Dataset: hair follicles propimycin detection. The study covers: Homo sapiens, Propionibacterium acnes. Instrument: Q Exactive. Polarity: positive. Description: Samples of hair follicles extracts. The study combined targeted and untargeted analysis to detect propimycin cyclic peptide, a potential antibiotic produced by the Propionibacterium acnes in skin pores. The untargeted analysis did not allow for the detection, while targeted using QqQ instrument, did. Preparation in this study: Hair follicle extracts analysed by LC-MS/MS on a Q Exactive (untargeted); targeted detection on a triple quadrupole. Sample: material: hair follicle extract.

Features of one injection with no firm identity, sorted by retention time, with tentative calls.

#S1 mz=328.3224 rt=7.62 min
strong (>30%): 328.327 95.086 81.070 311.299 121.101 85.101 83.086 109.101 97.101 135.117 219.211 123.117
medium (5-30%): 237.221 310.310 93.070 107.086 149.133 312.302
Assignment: Fragments with one fitting formula: 109.101 C8H13+, 107.086 C8H11+, 97.101 C7H13+, 95.086 C7H11+, 93.070 C7H9+, 85.101 C6H13+, 83.086 C6H11+, 81.070 C6H9+. No formula scored well. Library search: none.

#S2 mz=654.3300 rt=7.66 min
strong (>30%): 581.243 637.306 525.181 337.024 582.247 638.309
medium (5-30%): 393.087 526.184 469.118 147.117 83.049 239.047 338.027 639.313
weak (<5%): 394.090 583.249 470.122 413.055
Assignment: Tentatively CC(C)(C)c1ccc(OP2(=O)OCC3(CO2)COP(=O)(Oc2ccc(C(C)(C)C)cc2C(C)(C)C)OC3)c(C(C)(C)C)c1 (C33H50O8P2, [M+NH4]+).
Ranked candidates for C33H50O8P2 [M+NH4]+: CC(C)(C)c1ccc(OP2(=O)OCC3(CO2)COP(=O)(Oc2ccc(C(C)(C)C)cc2C(C)(C)C)OC3)c(C(C)(C)C)c1 (63%); other (37%)
Assigned peaks: 83.049 C5H7O+; 147.117 C11H15+; 239.047 C11H12O4P+; 337.024 C11H15O8P2+; 393.087 C15H23O8P2+; 469.118 C21H27O8P2+; 525.181 C25H35O8P2+; 581.243 C29H43O8P2+ (C4H11N lost); 637.306 C33H51O8P2+ (NH3 lost)

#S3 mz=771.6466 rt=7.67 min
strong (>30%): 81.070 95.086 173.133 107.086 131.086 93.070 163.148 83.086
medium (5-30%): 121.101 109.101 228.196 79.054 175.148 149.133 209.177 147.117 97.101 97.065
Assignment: Best ion formula, uncertain: C47H88NaO6+.
Assigned peaks: 79.054 C6H7+; 81.070 C6H9+; 83.086 C6H11+; 93.070 C7H9+; 95.086 C7H11+; 97.065 C6H9O+; 97.101 C7H13+; 107.086 C8H11+; 109.101 C8H13+; 131.086 C10H11+; 147.117 C11H15+; 163.148 C12H19+; 173.133 C13H17+; 175.148 C13H19+

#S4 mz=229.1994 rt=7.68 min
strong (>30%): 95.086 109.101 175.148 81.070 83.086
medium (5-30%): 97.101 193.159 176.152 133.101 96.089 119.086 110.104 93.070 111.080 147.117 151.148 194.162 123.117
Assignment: The ion is C13H26NO2+. Likely class: Fatty Acyls. What was isolated is the M+1 isotope of that ion.

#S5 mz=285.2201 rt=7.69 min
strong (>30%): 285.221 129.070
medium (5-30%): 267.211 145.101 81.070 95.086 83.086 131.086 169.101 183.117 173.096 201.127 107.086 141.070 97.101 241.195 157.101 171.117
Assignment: Best ion formula, uncertain: C18H30NaO+. This ion alone may not settle the call.

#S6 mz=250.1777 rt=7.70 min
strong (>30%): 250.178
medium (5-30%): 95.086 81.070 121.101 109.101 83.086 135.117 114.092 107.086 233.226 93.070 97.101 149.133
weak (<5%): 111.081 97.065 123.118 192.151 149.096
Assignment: [M+Na]+ of C13H25NO2; a weak lead is 13-aminotridec-8-enoic acid, NCCCCC=CCCCCCCC(=O)O or something close to it. Likely class: Fatty Acyls. This ion alone may not settle the call.
Assigned peaks: 81.070 C6H9+; 83.086 C6H11+; 93.070 C7H9+; 95.086 C7H11+; 97.065 C6H9O+; 97.101 C7H13+; 107.086 C8H11+; 109.101 C8H13+; 111.081 C7H11O+; 114.092 C6H12NO+; 149.096 C10H13O+; 192.151 C13H20O+•; 250.178 C13H25NNaO2+ (precursor)

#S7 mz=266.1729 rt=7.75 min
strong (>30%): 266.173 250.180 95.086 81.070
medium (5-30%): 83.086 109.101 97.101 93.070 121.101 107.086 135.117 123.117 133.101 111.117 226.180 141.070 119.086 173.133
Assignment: Best ion formula, uncertain: C13H25NNaO3+.
Assigned peaks: 81.070 C6H9+; 83.086 C6H11+; 93.070 C7H9+; 95.086 C7H11+; 97.101 C7H13+; 107.086 C8H11+; 109.101 C8H13+; 111.117 C8H15+; 119.086 C9H11+; 133.101 C10H13+; 173.133 C13H17+ (H8NNaO3 lost); 226.180 C13H24NO2+ (HNaO lost); 266.173 C13H25NNaO3+ (precursor)

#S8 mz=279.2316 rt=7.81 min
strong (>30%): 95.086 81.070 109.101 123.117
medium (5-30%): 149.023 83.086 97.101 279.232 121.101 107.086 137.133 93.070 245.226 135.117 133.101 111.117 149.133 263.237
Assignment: Likely the lipid FA 18:3 (C18H30O2, [M+H]+).
Assigned peaks: 81.070 C6H9+; 83.086 C6H11+; 93.070 C7H9+; 95.086 C7H11+; 97.101 C7H13+; 107.086 C8H11+; 109.101 C8H13+; 111.117 C8H15+; 133.101 C10H13+; 137.133 C10H17+; 279.232 C18H31O2+ (precursor)

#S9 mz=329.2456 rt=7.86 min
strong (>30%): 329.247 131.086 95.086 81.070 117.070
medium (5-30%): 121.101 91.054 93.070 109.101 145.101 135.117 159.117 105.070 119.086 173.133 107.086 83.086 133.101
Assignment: Likely the lipid FA 22:5;O (C22H34O3, [M+H-H2O]+).
Assigned peaks: 81.070 C6H9+; 83.086 C6H11+; 91.054 C7H7+; 93.070 C7H9+; 95.086 C7H11+; 105.070 C8H9+; 107.086 C8H11+; 109.101 C8H13+; 117.070 C9H9+; 119.086 C9H11+; 131.086 C10H11+; 133.101 C10H13+; 145.101 C11H13+; 159.117 C12H15+; 173.133 C13H17+; 329.247 C22H33O2+ (precursor)

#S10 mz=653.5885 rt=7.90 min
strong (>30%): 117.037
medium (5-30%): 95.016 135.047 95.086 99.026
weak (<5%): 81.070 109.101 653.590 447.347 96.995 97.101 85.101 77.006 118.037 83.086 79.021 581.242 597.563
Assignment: Fragments with one fitting formula: 95.086 C7H11+. Formula candidates: C41H81O3S+ 0.11. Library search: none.

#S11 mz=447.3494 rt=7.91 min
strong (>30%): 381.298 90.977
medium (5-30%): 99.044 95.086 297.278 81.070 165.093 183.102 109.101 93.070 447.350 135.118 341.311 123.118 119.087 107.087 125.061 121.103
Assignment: Fragments with one fitting formula: 109.101 C8H13+, 99.044 C5H7O2+, 95.086 C7H11+, 93.070 C7H9+, 81.070 C6H9+. No formula scored well. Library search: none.

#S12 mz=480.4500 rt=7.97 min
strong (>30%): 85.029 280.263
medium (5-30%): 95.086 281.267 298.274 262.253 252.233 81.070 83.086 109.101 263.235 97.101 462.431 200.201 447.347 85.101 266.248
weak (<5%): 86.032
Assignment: Fragments with one fitting formula: 109.101 C8H13+, 97.101 C7H13+, 95.086 C7H11+, 85.101 C6H13+, 85.029 C4H5O2+, 83.086 C6H11+, 81.070 C6H9+. No formula scored well. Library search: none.

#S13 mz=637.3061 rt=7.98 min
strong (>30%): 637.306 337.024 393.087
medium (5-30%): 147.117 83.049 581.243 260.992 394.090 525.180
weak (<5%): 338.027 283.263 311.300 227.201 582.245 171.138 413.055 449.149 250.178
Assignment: Likely formula C33H50O8P2 ([M+H]+, ion C33H51O8P2+). A better scan would help confirm this.
Ranked candidates for C33H50O8P2 [M+H]+: CC(C)(C)c1ccc(OP2(=O)OCC3(CO2)COP(=O)(Oc2ccc(C(C)(C)C)cc2C(C)(C)C)OC3)c(C(C)(C)C)c1 (35%); other (65%)
Assigned peaks: 83.049 C5H7O+; 147.117 C11H15+; 171.138 C10H19O2+; 227.201 C14H27O2+; 260.992 C5H11O8P2+; 283.263 C18H35O2+; 337.024 C11H15O8P2+; 393.087 C15H23O8P2+; 413.055 C17H19O8P2+; 449.149 C19H31O8P2+; 525.180 C25H35O8P2+; 581.243 C29H43O8P2+ (C4H8 lost); 637.306 C33H51O8P2+ (precursor)

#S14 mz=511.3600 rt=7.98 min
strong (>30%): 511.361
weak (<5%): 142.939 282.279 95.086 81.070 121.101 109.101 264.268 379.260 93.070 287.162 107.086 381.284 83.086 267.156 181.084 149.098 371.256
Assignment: Fragments with one fitting formula: 109.101 C8H13+, 107.086 C8H11+, 95.086 C7H11+, 93.070 C7H9+, 83.086 C6H11+, 81.070 C6H9+. No formula scored well. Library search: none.

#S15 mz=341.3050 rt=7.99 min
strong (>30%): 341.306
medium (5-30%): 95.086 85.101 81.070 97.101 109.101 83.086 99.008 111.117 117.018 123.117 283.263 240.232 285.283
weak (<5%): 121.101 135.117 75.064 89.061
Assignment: Likely the lipid MG 18:0 (C21H42O4, [M+H-H2O]+).
Assigned peaks: 81.070 C6H9+; 83.086 C6H11+; 85.101 C6H13+; 95.086 C7H11+; 97.101 C7H13+; 109.101 C8H13+; 111.117 C8H15+; 283.263 C18H35O2+ (C3H6O lost); 341.306 C21H41O3+ (precursor)

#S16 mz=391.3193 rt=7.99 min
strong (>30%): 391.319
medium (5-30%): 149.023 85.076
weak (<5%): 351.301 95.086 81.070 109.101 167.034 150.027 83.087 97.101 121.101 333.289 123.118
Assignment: The ion is C23H44NaO3+. This ion alone may not settle the call.

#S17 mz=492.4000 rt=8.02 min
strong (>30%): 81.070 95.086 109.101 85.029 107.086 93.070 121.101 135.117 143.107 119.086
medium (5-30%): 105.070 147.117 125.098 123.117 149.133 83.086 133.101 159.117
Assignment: Fragments with one fitting formula: 159.117 C12H15+, 147.117 C11H15+, 133.101 C10H13+, 119.086 C9H11+, 109.101 C8H13+, 107.086 C8H11+, 105.070 C8H9+, 95.086 C7H11+, 93.070 C7H9+, 85.029 C4H5O2+, 83.086 C6H11+, 81.070 C6H9+. No formula scored well. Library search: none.

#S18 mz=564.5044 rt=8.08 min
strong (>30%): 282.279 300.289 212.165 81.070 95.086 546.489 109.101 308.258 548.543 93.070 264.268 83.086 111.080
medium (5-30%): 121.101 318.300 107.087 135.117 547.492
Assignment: Fragments with one fitting formula: 109.101 C8H13+, 95.086 C7H11+, 93.070 C7H9+, 83.086 C6H11+, 81.070 C6H9+. No formula scored well. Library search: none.

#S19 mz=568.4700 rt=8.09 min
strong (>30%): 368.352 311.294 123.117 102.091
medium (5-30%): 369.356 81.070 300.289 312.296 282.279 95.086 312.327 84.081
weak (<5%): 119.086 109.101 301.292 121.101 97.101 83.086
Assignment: Fragments with one fitting formula: 95.086 C7H11+, 84.081 C5H10N+, 81.070 C6H9+. Formula candidates: C37H62NO3+ 0.19. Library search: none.

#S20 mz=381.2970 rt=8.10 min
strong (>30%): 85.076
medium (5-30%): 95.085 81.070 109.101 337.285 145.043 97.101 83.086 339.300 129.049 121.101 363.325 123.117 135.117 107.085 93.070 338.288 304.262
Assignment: Best ion formula, uncertain: C21H42NaO4+. A better scan would help confirm this. Some main peaks are unassigned, so the spectrum may be mixed.

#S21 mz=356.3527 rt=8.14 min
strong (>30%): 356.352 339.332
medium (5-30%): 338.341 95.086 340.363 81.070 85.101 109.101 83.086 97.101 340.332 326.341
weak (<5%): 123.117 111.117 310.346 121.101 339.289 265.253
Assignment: Likely formula C22H45NO2 ([M+H]+, ion C22H46NO2+).
Assigned peaks: 81.070 C6H9+; 83.086 C6H11+; 85.101 C6H13+; 95.086 C7H11+; 97.101 C7H13+; 109.101 C8H13+; 111.117 C8H15+; 310.346 C21H44N+ (CH2O2 lost); 326.341 C21H44NO+ (CH2O lost); 338.341 C22H44NO+ (H2O lost); 356.352 C22H46NO2+ (precursor)

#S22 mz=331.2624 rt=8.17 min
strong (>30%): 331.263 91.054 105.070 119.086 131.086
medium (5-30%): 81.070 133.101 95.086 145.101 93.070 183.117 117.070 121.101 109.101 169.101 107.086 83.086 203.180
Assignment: Likely formula C22H34O2 ([M+H]+, ion C22H35O2+). Likely class: Fatty Acyls.
Assigned peaks: 81.070 C6H9+; 83.086 C6H11+; 91.054 C7H7+; 93.070 C7H9+; 95.086 C7H11+; 105.070 C8H9+; 107.086 C8H11+; 109.101 C8H13+; 117.070 C9H9+; 119.086 C9H11+; 131.086 C10H11+; 133.101 C10H13+; 145.101 C11H13+; 169.101 C13H13+; 203.180 C15H23+; 331.263 C22H35O2+ (precursor)

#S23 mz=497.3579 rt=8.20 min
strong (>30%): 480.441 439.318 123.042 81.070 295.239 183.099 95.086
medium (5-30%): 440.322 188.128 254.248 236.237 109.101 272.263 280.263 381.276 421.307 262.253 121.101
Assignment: Best ion formula, uncertain: C30H50NaO4+. This ion alone may not settle the call.
Assigned peaks: 81.070 C6H9+; 95.086 C7H11+; 109.101 C8H13+; 123.042 C5H8NaO2+; 183.099 C8H16NaO3+; 381.276 C24H38NaO2+; 421.307 C27H42NaO2+ (C3H8O2 lost)

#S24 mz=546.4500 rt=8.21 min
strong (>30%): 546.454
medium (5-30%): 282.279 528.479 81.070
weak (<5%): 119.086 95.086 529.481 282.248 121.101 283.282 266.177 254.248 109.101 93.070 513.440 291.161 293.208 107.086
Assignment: Fragments with one fitting formula: 119.086 C9H11+, 109.101 C8H13+, 107.086 C8H11+, 95.086 C7H11+, 93.070 C7H9+, 81.070 C6H9+. No formula scored well. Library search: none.

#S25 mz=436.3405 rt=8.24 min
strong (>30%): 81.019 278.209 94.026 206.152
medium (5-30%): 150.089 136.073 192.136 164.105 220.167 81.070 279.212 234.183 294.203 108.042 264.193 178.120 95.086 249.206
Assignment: Fragments with one fitting formula: 95.086 C7H11+, 81.070 C6H9+. No formula scored well. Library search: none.
